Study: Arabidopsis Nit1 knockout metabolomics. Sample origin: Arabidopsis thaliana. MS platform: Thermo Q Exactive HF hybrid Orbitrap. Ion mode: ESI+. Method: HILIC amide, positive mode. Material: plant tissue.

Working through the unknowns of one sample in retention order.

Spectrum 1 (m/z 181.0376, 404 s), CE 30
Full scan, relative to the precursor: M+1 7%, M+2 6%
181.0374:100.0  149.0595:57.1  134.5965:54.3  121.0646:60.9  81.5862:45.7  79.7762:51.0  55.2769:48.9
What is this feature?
The ion is C6H10KN2O2+. Another ion of the same compound would help confirm this. Much of the strong signal is not assigned to this ion.

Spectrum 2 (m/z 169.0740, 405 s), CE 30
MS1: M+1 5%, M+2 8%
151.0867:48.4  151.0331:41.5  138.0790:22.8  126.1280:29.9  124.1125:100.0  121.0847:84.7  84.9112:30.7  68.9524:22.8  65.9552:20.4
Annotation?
The ion is C6H14KN2O+. Another ion of the same compound would help confirm this. Much of the strong signal is not assigned to this ion.

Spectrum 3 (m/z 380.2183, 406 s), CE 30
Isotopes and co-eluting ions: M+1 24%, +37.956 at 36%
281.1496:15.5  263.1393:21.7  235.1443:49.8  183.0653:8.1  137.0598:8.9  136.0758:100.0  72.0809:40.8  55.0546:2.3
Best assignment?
Fragments: 281.1496 C14H21N2O4+, 263.1393 C14H19N2O3+, 235.1443 C13H19N2O2+, 137.0598 C8H9O2+, 136.0758 C8H10NO+, 72.0809 C4H10N+. Tentatively Val-tyr-val, CC(C)C(N)C(=O)NC(Cc1ccc(O)cc1)C(=O)NC(C(=O)O)C(C)C or a related isomer (C19H29N3O5, [M+H]+).
Possible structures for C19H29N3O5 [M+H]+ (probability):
0.60 Val-tyr-val, CC(C)C(N)C(=O)NC(Cc1ccc(O)cc1)C(=O)NC(C(=O)O)C(C)C
0.03 Tyr-Val-Val, CC(C)C(NC(=O)C(NC(=O)C(N)Cc1ccc(O)cc1)C(C)C)C(=O)O
0.37 none of these
